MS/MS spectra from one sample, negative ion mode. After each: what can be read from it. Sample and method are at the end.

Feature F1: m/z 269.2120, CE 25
# INTENSE (> 25 %)
269.2117 [precursor]
# MODERATE (5–25 %)
225.2226 [C15H29O- loss of CO2]
# FAINT (≤ 5 %)
201.2220, 233.9640, 247.8980, 251.1993
Assignment: Ion formula probably C16H29O3-. (p = 0.81). Observed at 831 s.

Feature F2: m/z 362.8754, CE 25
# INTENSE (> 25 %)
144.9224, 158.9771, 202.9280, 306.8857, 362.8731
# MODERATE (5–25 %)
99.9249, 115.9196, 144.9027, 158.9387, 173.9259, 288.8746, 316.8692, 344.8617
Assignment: Reads as inorganic or metal-containing ion. (p = 0.80). Observed at 831 s.

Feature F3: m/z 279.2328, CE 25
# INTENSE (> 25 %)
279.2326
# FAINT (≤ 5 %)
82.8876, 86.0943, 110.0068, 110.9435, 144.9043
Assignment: Ion formula probably C18H31O2-. A better scan would help confirm this. Observed at 832 s.

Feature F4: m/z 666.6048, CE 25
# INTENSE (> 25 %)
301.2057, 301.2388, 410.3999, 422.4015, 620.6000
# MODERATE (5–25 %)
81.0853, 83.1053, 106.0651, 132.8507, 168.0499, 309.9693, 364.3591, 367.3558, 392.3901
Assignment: The ion is C41H80NO5-. Observed at 832 s.

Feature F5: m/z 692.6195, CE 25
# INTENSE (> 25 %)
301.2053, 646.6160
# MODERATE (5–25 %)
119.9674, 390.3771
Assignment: The ion is C43H82NO5-. Observed at 833 s.

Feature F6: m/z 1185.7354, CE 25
# INTENSE (> 25 %)
152.9951 [C3H6O5P-], 279.2321 [C18H31O2-], 415.2281 [C28H31O3-], 433.2357 [C21H38O7P-], 695.4652 [C39H68O8P-], 1185.7358 [precursor]
# MODERATE (5–25 %)
78.9580, 110.9431, 247.9449, 301.2017 [C16H29O5-], 301.2436, 348.0361, 351.8704, 367.8560, 489.2648 [C31H37O5-], 794.2529, 933.9774
Assignment: C63H111O16P2-; most likely C63H112O16P2 as [M-H]-. No structure assigned. Class: Glycerophospholipids. (p = 0.73). Observed at 833 s.
Ranked candidates for C63H112O16P2 [M-H]-: CCCCCC=CCC=CCCCCCCCC(=O)OCC(O)COP(=O)(O)OCC(O)COP(=O)(O)OCC(COC(=O)CCCCCCCC=CCC=CCCCCC)OC(=O)CCCCCCCC=CCC=CCCCCC (0.43) | 1,2,2'-trilinoleoyl-,1'-monolysocardiolipin, CCCCCC=CCC=CCCCCCCCC(=O)OCC(COP(=O)(O)OCC(O)COP(=O)(O)OCC(CO)OC(=O)CCCCCCCC=CCC=CCCCCC)OC(=O)CCCCCCCC=CCC=CCCCCC (0.15) | other (0.42)

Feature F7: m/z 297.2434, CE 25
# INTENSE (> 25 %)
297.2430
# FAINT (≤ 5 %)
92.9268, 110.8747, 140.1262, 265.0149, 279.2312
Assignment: Ion formula probably C18H33O3-. Observed at 834 s.

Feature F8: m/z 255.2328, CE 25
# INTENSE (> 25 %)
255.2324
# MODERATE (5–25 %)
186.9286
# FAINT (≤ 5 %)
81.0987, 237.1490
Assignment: Ion formula probably C16H31O2-. May be an in-source fragment. Observed at 835 s.

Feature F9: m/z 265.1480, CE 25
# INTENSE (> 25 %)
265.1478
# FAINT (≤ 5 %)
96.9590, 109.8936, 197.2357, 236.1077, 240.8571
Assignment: Ion formula probably C12H25O4S-. Observed at 835 s.

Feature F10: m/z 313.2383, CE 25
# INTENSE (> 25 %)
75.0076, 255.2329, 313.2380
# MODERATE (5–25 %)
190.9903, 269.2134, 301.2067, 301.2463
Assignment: Ion formula probably C18H33O4-. A better scan would help confirm this. Observed at 836 s.

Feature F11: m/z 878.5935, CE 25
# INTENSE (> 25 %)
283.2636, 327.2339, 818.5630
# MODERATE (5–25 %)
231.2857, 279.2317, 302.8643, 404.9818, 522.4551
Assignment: The ion is C49H85NO10P-. Observed at 836 s.

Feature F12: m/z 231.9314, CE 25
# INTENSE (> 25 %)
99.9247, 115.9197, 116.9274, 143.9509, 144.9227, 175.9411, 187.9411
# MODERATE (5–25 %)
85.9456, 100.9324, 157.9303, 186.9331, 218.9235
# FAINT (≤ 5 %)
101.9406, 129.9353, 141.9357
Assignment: Reads as inorganic or metal-containing ion. (p = 0.80). Observed at 837 s.

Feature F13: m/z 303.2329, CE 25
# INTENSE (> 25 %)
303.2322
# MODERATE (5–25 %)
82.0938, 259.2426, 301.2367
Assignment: The ion is C20H31O2-. A better scan would help confirm this. Observed at 838 s.

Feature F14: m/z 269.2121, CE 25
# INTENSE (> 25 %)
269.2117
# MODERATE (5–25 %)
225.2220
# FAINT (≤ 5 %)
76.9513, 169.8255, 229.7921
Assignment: Ion formula probably C16H29O3-. Observed at 838 s.

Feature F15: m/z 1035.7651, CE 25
# INTENSE (> 25 %)
279.2328 [C18H31O2-], 1035.7593 [precursor]
# MODERATE (5–25 %)
110.9426, 281.2470, 283.2650, 301.2240, 305.2499, 495.0742, 785.6472
# FAINT (≤ 5 %)
79.0352, 116.9328, 280.0054
Assignment: C60H108O11P-; most likely C60H109O11P as [M-H]-. No structure assigned. (p = 0.76). Observed at 839 s.
Ranked candidates for C60H109O11P [M-H]-: CCCCCC=CCC=CCCCCCCCC(=O)OC(CO)COP(=O)(O)OCC(COC(=O)CCCCCCCCCCCCCCCCC)OC(=O)CCCCCCCC=CCC=CCCCCC (0.30) | CCCCCC=CCC=CCCCCCCCCCC(=O)OC(COC(=O)CCCCCCCC=CCC=CCCCCC)COP(=O)(O)OCC(CO)OC(=O)CCCCCCCCCCCCCCC (0.11) | CCCCCC=CCC=CCCCCCCCCCC(=O)OC(COC(=O)CCCCCCCCCCCCCCC)COP(=O)(O)OCC(CO)OC(=O)CCCCCCCC=CCC=CCCCCC (0.09) | other (0.50)

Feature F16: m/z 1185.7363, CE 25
# INTENSE (> 25 %)
78.9578, 152.9948 [C3H6O5P-], 279.2324 [C18H31O2-], 415.2255 [C21H36O6P-], 433.2352 [C21H38O7P-], 695.4647, 1185.7344 [precursor]
# MODERATE (5–25 %)
110.9495, 114.1011, 214.7648, 301.2296, 532.8564, 544.9459, 562.5510
Assignment: C63H111O16P2-; most likely C63H112O16P2 as [M-H]-. No structure assigned. Class: Glycerophospholipids. (p = 0.73). Observed at 840 s.
Ranked candidates for C63H112O16P2 [M-H]-: CCCCCC=CCC=CCCCCCCCC(=O)OCC(O)COP(=O)(O)OCC(O)COP(=O)(O)OCC(COC(=O)CCCCCCCC=CCC=CCCCCC)OC(=O)CCCCCCCC=CCC=CCCCCC (0.43) | 1,2,2'-trilinoleoyl-,1'-monolysocardiolipin, CCCCCC=CCC=CCCCCCCCC(=O)OCC(COP(=O)(O)OCC(O)COP(=O)(O)OCC(CO)OC(=O)CCCCCCCC=CCC=CCCCCC)OC(=O)CCCCCCCC=CCC=CCCCCC (0.15) | other (0.42)

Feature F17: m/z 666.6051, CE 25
# INTENSE (> 25 %)
620.5967 [C40H78NO3- loss of CH2O2]
# MODERATE (5–25 %)
82.0598, 134.8502, 186.1091, 218.0826, 244.1992, 301.2276
Assignment: Ion formula probably C41H80NO5-. Class: Sphingolipids. (p = 0.87). Observed at 840 s.

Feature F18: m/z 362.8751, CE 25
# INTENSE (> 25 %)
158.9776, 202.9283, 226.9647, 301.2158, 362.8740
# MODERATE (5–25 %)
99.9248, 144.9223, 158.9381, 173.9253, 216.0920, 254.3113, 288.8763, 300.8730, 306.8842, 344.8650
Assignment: Reads as inorganic or metal-containing ion. (p = 0.80). Observed at 840 s.

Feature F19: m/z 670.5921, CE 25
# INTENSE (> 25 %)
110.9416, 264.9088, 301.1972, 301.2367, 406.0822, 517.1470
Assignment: Ion formula probably C41H81ClNO3-. Another ion of the same compound would help confirm this. Much of the strong signal is not assigned to this ion. Observed at 841 s.

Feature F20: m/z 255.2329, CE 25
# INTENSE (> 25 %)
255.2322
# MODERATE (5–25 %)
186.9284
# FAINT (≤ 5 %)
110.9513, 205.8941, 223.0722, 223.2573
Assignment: Ion formula probably C16H31O2-. May be an in-source fragment. The spectrum may be mixed. Observed at 842 s.

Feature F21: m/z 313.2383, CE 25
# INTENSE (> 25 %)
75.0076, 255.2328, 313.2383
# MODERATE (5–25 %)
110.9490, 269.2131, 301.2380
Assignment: C18H33O4-; most likely C18H34O4 as [M-H]-. No structure assigned. Observed at 842 s.

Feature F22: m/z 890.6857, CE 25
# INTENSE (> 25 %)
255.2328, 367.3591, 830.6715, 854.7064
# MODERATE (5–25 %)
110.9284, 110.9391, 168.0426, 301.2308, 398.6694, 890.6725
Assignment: The ion is C49H97NO10P-. Observed at 843 s.

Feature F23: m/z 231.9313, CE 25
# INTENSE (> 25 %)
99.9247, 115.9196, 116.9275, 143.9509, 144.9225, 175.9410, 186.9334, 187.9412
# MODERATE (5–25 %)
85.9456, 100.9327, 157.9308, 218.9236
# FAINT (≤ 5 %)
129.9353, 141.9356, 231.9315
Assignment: Reads as inorganic or metal-containing ion. (p = 0.80). Observed at 844 s.

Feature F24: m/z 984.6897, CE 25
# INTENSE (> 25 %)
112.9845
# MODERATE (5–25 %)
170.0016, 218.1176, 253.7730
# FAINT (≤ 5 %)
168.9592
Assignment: Ion formula probably C52H100NNaO12P-. Another ion of the same compound would help confirm this. Observed at 845 s.

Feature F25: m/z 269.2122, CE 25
# INTENSE (> 25 %)
269.2117 [precursor]
# MODERATE (5–25 %)
225.2225 [C15H29O- loss of CO2]
# FAINT (≤ 5 %)
154.0208, 251.2028
Assignment: The ion is C16H29O3-. A better scan would help confirm this. (p = 0.93). Observed at 845 s.

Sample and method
Sample origin: Mus musculus
Mass spectrometer: Thermo Q Exactive Plus Orbitrap
Preparation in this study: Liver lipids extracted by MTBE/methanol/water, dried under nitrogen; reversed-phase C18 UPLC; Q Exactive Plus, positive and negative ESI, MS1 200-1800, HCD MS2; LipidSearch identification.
Material: liver
Genotype: wild type
Time: 3 h NAC
Method: negative mode, reversed phase C18
Treatment: 24 h fasting then N-acetylcysteine
Title: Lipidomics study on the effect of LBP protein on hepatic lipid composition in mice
